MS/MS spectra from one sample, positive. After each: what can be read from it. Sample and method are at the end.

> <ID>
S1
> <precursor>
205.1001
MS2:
83.973	2%
91.054	12% "C7H7+ loss of C4H6N2O2"
103.048	2%
115.054	32% "C9H7+ loss of C2H6N2O2"
116.052	6%
117.060	25%
118.064	100% "C8H8N+ loss of C3H5NO2"
119.072	2%
120.073	2%
128.054	4%
130.065	16% "C9H8N+ indolylmethyl (quinolinium)"
131.072	6%
132.079	41% "C9H10N+ loss of C2H3NO2"
133.075	2%
136.074	4%
140.051	2%
141.055	2%
142.063	35%
143.072	58%
144.078	75%
145.081	6%
146.059	92% "C9H8NO+ loss of C2H5NO"
147.062	21%
155.058	10%
156.060	2%
158.083	3%
159.090	13%
160.081	5%
170.059	27% "C11H8NO+ loss of H2O + NH3"
171.059	5%
185.972	2%
188.070	13% "C11H10NO2+ loss of NH3"
189.075	3%
192.787	2%
194.028	2%
200.988	2%
//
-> [M+H]+ of C11H12N2O2, probably Tryptophan, NC(Cc1c[nH]c2ccccc12)C(=O)O. (p = 0.72). RT = 1.7 min.
Candidates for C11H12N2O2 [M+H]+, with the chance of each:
Tryptophan, NC(Cc1c[nH]c2ccccc12)C(=O)O: 0.72
none of these: 0.28

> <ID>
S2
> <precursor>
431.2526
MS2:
70.067	7%
86.099	5%
116.072	11% "C5H10NO2+"
118.065	5% "C8H8N+"
130.055	10%
132.081	5% "C9H10N+"
144.081	10% "C10H10N+"
146.059	13% "C9H8NO+"
157.097	7% "C7H13N2O2+"
159.096	9%
160.099	6%
170.064	5%
171.076	8% "C7H11N2O3+"
181.093	5% "C4H13N4O4+"
187.141	13%
188.069	100%
188.144	5%
189.072	17%
195.077	5% "C9H11N2O3+"
197.121	7%
199.103	5% "C4H15N4O5+"
201.123	5% "C9H17N2O3+"
203.108	5% "C13H15O2+"
205.099	6%
207.060	7% "C6H11N2O6+"
210.070	5% "C5H12N3O6+"
211.134	5% "C12H19O3+"
217.118	82% "C9H17N2O4+"
235.088	5% "C15H11N2O+ loss of C4H24N2O6"
240.100	7% "C10H14N3O4+ loss of C9H21NO3"
244.124	5%
329.165	6%
333.143	5% "C12H21N4O7+ loss of C7H14"
335.089	5%
340.008	5%
394.080	7%
//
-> Ion C19H35N4O7+, likely [M+H]+ of C19H34N4O7; structure open. A better scan would help confirm this. (p = 0.91). RT = 1.7 min

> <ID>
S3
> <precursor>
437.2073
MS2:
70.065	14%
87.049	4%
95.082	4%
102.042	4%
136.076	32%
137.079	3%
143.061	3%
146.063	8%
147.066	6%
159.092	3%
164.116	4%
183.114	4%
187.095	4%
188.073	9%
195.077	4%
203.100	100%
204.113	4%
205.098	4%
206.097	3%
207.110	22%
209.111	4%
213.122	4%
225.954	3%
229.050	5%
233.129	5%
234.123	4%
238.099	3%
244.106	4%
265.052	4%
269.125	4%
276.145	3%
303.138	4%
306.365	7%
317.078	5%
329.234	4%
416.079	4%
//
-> Ion formula C20H29N4O7+; adduct and structure open. A better scan would help confirm this. RT = 1.8 min

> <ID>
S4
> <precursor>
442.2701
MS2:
70.066	5% "C4H8N+"
72.080	3%
86.095	10% "C5H12N+"
118.086	2%
140.065	2%
147.077	13% "C5H11N2O3+"
154.076	2%
155.090	2%
166.970	2%
167.068	2%
169.134	2%
173.123	4%
175.122	3%
183.119	2%
185.095	5% "C13H13O+"
185.162	16%
187.143	2%
188.072	2%
197.112	2%
203.104	4%
211.149	2%
213.086	32%
215.134	6%
216.095	2%
227.096	2%
229.117	3%
230.113	100% "C9H16N3O4+"
231.117	10%
238.020	2%
244.127	8%
245.133	2%
263.105	3%
269.199	2%
311.080	2%
329.170	2%
332.144	2%
//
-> Ion formula probably C20H36N5O6+. A better scan would help confirm this. (p = 0.64). RT = 1.8 min

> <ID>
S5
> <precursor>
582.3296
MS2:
70.065	6% "C4H8N+"
85.082	9%
112.076	6% "C6H10NO+"
129.101	81%
130.103	6%
143.099	6%
148.070	7%
159.084	9%
192.097	10%
197.132	10% "C15H17+"
209.120	8%
215.139	100% "C10H19N2O3+"
216.141	20%
222.125	11% "C11H16N3O2+"
225.121	6%
226.152	15% "C6H20N5O4+"
229.156	8% "C11H21N2O3+"
239.153	12%
240.129	29% "C6H18N5O5+"
241.133	12%
244.134	7%
257.160	10%
262.124	7%
315.129	7%
323.076	7%
332.093	8% "C9H14N7O7+"
343.232	21%
344.235	12%
351.161	38% "C11H23N6O7+"
368.182	22% "C17H26N3O6+"
376.107	9%
409.088	7%
465.241	22% "C21H33N6O6+ loss of C5H11NO2"
467.260	10%
536.322	9% "C25H42N7O6+ loss of CH2O2"
564.309	9% "C26H42N7O7+ loss of H2O"
//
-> Ion C26H44N7O8+, likely [M+H]+ of C26H43N7O8; structure open. A better scan would help confirm this. (p = 0.92). RT = 1.8 min.
Candidates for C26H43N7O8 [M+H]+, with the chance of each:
CC(C)C(NC(=O)C1CCCN1C(=O)C(CCCCN)NC(=O)C(CCC(N)=O)NC(=O)C1CCC(=O)N1)C(=O)O (in silico): 0.15
none of these: 0.85

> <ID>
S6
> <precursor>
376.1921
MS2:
70.063	9%
110.075	8%
125.073	14%
136.074	12%
147.107	8%
153.101	47% "C8H13N2O+"
163.088	15%
172.082	19%
179.049	10%
181.095	19% "C9H13N2O2+ loss of C7H17NO3S"
182.097	9%
183.080	8%
183.151	15% "C10H19N2O+ loss of C6H11NO4S"
188.064	8%
198.116	8%
208.107	8% "C10H14N3O2+ loss of C6H16O3S"
212.126	10%
217.091	11% "C10H17O3S+ loss of C6H13N3O2"
220.146	11%
227.134	9%
229.153	52% "C11H21N2O3+ loss of C5H9NO2S"
230.161	22%
239.137	71% "C12H19N2O3+ loss of C4H11NO2S"
240.145	10%
241.138	8% "C12H21N2OS+ loss of C4H9NO4"
244.138	8% "C12H22NO2S+ loss of C4H8N2O3"
245.093	10% "C10H17N2O3S+ loss of C6H13NO2"
249.182	8% "C11H25N2O4+ loss of C5H5NOS"
253.162	8% "C15H25OS+ loss of CH5N3O4"
263.109	18%
267.164	8% "C12H27O4S+ loss of C4H3N3O"
293.178	10% "C14H29O4S+ loss of C2HN3O"
294.178	27% "C15H24N3O3+ loss of CH6O2S"
295.178	13%
312.192	100%
313.190	15%
//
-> Ion formula probably C16H30N3O5S+. This spectrum alone may not be enough to confirm it. (p = 0.56). RT = 1.9 min

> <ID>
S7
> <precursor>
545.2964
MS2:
86.095	8% "C5H12N+"
115.099	6%
119.084	20% "C9H11+"
120.061	6%
124.040	6% "C6H6NO2+"
133.064	5% "C9H9O+"
141.108	7%
147.076	11% "C5H11N2O3+"
169.134	8% "C9H17N2O+"
178.044	6%
187.103	10%
194.090	6%
195.084	7%
199.101	8%
202.119	13% "C8H16N3O3+"
203.095	6%
213.087	21%
215.137	92%
216.140	13%
226.132	6%
230.113	100% "C9H16N3O4+"
231.123	7%
244.130	13%
245.125	9% "C9H17N4O4+"
252.102	6% "C16H14NO2+"
304.146	9% "C7H22N5O8+"
316.196	11% "C13H26N5O4+"
321.154	9%
331.165	9%
332.148	19% "C13H22N3O7+"
346.147	6% "C15H24NO8+ loss of C8H17N5O"
365.186	9%
395.993	6%
409.227	7%
510.223	5%
527.269	7%
//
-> Ion C23H41N6O9+, likely [M+H]+ of C23H40N6O9; structure open. Likely class: Carboxylic acids and derivatives. A better scan would help confirm this. (p = 0.93). RT = 1.9 min.
Candidates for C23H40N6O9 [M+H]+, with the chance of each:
CC(C)C(NC(=O)C1CCCN1C(=O)C(NC(=O)C(CCC(N)=O)NC(=O)C(N)C(C)O)C(C)O)C(=O)O (in silico): 0.19
none of these: 0.81

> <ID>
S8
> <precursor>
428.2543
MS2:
70.066	10% "C4H8N+"
86.095	6% "C5H12N+"
91.025	9%
110.060	8% "C6H8NO+"
130.050	6% "C5H8NO3+"
147.077	13% "C5H11N2O3+"
148.059	6%
149.046	7%
152.065	6%
169.100	6% "C13H13+"
183.152	15%
196.120	7%
199.185	9%
201.087	6% "C8H13N2O4+"
211.144	17% "C11H19N2O2+"
213.125	7%
215.141	9%
217.117	52%
218.124	15% "C7H16N5O3+"
225.138	13% "C15H17N2+"
226.117	7%
229.146	6%
233.061	8% "C16H9O2+ loss of C3H25N5O4"
244.126	53% "C5H18N5O6+ loss of C14H16"
245.133	9%
247.122	7%
254.116	7%
258.114	6%
259.098	7%
267.111	6%
270.109	8% "C11H16N3O5+ loss of C8H18N2O"
314.175	100%
315.171	6% "C18H23N2O3+ loss of CH11N3O3"
319.181	7%
358.747	6%
368.054	7%
//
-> Ion C19H34N5O6+, likely [M+H]+ of C19H33N5O6; structure open. A better scan would help confirm this. (p = 0.88). RT = 1.9 min.
Candidates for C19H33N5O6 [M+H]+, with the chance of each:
CCC(C)C(NC(=O)C(C)N)C(=O)N1CCCC1C(=O)NC(CCC(N)=O)C(=O)O (in silico): 0.11
CC(C)CC(NC(=O)C(C)N)C(=O)N1CCCC1C(=O)NC(CCC(N)=O)C(=O)O (in silico): 0.07
none of these: 0.82

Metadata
Species: Pseudomonas aeruginosa
Instrument: microTOF LC
Preparation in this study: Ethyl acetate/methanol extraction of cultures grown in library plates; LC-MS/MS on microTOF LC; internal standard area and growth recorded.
Strain: PA14
Extract: ethyl acetate/methanol
Genotype: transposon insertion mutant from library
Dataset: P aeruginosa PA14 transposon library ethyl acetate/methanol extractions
